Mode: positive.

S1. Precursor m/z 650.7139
{95.0854 4 [C7H11+]; 97.1007 6 [C7H13+]; 103.0385 8; 111.1164 4 [C8H15+]; 123.1167 7 [C9H15+]; 202.1069 6; 295.2988 25 [C20H39O+]; 300.3253 18 [C19H42NO+]; 310.3459 53 [C21H44N+]; 311.2930 6; 323.3293 22 [C22H43O+]; 324.3604 4 [C22H46N+]; 328.3556 4 [C21H46NO+]; 340.3563 5 [C22H46NO+]; 341.3615 6; 352.3564 9; 356.3870 14 [C23H50NO+]; 368.3512 39; 370.3678 5; 398.3613 23; 632.6243 7; 650.7100 100 [precursor]}
Call: Best ion formula, uncertain: C44H92NO+. This scan alone may not settle the call. Estimated probability 0.69. Observed at 71.0 min.

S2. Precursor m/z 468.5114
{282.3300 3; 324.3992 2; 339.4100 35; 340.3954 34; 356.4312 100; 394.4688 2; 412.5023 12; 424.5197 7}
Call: Ion formula C31H66NO+; adduct and structure open. This scan alone may not settle the call. Observed at 70.9 min.

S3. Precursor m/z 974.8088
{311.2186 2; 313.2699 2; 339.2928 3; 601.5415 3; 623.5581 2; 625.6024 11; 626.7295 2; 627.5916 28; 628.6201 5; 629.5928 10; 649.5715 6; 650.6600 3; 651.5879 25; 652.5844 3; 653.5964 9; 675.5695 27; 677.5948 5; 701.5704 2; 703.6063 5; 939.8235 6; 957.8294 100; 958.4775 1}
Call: Best ion formula, uncertain: C63H108NO6+. This scan alone may not settle the call. Some main peaks are unassigned, so the spectrum may be mixed. Observed at 70.9 min.

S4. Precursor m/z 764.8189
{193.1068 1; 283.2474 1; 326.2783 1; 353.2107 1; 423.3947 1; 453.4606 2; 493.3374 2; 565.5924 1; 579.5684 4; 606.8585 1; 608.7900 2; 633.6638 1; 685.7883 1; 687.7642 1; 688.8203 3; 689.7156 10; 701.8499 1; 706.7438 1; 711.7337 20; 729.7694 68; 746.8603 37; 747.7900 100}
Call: C51H106NO2+; most likely C51H102O2 as [M+NH4]+. No structure assigned. Observed at 71.7 min.

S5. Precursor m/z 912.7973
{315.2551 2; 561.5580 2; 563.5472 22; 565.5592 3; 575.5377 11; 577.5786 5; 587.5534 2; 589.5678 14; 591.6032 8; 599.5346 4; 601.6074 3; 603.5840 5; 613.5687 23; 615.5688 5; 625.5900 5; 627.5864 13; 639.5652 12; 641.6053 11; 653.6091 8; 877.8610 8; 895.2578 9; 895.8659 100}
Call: Best ion formula, uncertain: C58H106NO6+. Observed at 71.5 min.

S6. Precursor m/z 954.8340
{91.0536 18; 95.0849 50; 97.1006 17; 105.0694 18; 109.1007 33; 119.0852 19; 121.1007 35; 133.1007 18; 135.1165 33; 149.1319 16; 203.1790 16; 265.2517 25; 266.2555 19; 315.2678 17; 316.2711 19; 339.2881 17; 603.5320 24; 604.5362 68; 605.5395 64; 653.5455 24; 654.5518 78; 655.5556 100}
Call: Ion formula C61H110NO6+; adduct and structure open. What was isolated is the M+2 isotope of that ion. Estimated probability 0.91. Observed at 71.9 min.

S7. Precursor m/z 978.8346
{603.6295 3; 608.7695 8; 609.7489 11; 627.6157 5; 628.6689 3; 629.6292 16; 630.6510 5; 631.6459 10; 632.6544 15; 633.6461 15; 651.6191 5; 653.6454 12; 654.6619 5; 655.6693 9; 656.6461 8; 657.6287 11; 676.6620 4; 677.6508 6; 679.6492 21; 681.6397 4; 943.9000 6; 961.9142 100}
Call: Best ion formula, uncertain: C63H110NO6+. What was isolated is the M+2 isotope of that ion. Observed at 71.9 min.

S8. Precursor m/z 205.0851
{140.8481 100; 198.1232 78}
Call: Best ion formula, uncertain: C12H13O3+. This scan alone may not settle the call. Observed at 71.7 min.

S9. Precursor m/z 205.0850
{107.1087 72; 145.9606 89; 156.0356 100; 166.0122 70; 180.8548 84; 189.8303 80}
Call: Best ion formula, uncertain: C12H13O3+. Observed at 70.6 min.

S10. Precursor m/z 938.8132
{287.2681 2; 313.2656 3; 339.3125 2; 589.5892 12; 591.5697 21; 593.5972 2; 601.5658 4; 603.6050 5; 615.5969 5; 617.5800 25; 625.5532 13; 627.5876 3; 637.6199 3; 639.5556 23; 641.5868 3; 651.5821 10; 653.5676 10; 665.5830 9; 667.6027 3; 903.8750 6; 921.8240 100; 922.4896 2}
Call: Best ion formula, uncertain: C60H108NO6+. Observed at 71.6 min.

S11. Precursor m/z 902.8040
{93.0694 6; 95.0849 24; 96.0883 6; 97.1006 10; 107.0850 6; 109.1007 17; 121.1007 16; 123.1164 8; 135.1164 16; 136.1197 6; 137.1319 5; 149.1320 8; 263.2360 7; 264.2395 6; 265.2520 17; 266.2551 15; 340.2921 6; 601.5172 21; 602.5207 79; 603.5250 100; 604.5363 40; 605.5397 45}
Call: Fragments with one fitting formula: 149.1320 C11H17+, 137.1319 C10H17+, 135.1164 C10H15+, 123.1164 C9H15+, 121.1007 C9H13+, 109.1007 C8H13+, 107.0850 C8H11+, 97.1006 C7H13+, 95.0849 C7H11+, 93.0694 C7H9+. Observed at 71.5 min.

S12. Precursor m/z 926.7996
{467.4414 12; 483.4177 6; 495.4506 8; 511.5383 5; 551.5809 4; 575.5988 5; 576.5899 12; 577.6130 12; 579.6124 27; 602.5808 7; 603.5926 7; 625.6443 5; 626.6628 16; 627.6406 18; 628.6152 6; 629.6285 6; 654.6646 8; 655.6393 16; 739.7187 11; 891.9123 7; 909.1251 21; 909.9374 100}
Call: Best ion formula, uncertain: C59H106NO6+. What was isolated is the M+2 isotope of that ion. Observed at 71.1 min.

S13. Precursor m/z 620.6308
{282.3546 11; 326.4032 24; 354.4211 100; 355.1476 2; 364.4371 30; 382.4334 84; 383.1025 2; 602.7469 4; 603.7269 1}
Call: Ion formula C41H82NO2+; adduct and structure open. This scan alone may not settle the call. Observed at 71.6 min.

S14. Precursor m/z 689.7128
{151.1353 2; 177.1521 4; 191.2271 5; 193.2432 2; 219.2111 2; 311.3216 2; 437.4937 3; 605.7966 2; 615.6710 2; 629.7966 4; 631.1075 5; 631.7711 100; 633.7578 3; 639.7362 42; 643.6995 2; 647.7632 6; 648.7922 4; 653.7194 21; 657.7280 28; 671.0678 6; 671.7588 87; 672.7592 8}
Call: Likely inorganic or metal-containing ion. Estimated probability 0.65. Observed at 70.8 min.

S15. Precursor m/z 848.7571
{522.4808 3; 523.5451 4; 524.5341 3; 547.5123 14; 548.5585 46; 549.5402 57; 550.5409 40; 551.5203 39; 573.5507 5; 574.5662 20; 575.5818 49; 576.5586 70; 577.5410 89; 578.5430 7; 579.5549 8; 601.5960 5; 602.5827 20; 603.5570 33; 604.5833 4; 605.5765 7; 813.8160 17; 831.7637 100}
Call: Best ion formula, uncertain: C53H100NO6+. What was isolated is the M+2 isotope of that ion. Observed at 70.8 min.

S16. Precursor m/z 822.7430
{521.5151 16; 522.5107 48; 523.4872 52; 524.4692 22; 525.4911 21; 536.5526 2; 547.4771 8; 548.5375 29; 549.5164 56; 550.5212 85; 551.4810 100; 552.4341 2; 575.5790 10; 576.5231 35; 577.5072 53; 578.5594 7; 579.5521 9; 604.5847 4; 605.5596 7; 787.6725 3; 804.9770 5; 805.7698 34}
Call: Best ion formula, uncertain: C51H98NO6+. What was isolated is the M+2 isotope of that ion. Observed at 70.7 min.

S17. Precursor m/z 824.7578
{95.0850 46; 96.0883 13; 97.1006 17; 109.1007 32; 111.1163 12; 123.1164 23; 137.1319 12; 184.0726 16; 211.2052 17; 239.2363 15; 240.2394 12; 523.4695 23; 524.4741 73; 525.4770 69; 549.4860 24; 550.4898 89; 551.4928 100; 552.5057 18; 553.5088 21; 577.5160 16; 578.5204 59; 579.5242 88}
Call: Best ion formula, uncertain: C51H100NO6+. What was isolated is the M+2 isotope of that ion. Observed at 71.3 min.

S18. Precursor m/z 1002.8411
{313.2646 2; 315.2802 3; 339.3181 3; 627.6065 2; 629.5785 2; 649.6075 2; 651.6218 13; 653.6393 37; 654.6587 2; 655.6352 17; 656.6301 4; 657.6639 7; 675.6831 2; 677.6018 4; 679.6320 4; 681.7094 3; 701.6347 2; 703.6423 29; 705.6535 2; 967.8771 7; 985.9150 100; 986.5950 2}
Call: Best ion formula, uncertain: C65H112NO6+. This scan alone may not settle the call. Some main peaks are unassigned, so the spectrum may be mixed. Observed at 71.6 min.

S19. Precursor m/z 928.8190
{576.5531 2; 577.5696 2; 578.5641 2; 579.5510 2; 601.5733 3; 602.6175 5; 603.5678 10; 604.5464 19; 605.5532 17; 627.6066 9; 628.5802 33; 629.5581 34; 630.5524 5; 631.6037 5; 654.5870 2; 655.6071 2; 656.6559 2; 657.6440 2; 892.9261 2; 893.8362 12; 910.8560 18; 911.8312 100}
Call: Best ion formula, uncertain: C59H108NO6+. What was isolated is the M+2 isotope of that ion. Observed at 71.7 min.

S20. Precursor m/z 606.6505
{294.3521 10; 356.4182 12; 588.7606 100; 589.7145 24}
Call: Likely inorganic or metal-containing ion. This scan alone may not settle the call. Estimated probability 0.77. Observed at 71.0 min.

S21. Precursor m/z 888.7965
{561.5801 3; 563.5817 4; 575.5917 16; 577.5991 3; 589.6148 100; 590.4164 1; 591.5954 7; 601.6153 5; 603.6308 48; 615.5901 6 [C38H79O5+]; 617.6435 15; 629.5974 2; 853.8547 3; 871.8783 32}
Call: Ion formula C56H106NO6+; adduct and structure open. This scan alone may not settle the call. Estimated probability 0.98. Observed at 71.8 min.

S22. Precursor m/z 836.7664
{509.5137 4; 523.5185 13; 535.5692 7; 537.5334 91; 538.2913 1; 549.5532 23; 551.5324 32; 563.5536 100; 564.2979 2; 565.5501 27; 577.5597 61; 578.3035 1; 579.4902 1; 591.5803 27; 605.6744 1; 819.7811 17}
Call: Ion formula C52H102NO6+; adduct and structure open. This scan alone may not settle the call. Observed at 71.7 min.

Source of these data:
Organism or sample type: Homo sapiens
Instrument: LTQ Orbitrap Velos
Method: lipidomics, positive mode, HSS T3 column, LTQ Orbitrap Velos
Time: 24 h
Extract: MPLEx chloroform phase (lipids)
Treatment: icMERS-CoV infection
Material: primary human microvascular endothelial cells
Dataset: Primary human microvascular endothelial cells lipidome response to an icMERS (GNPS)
Tags: omics, lipidomics, MERS-CoV
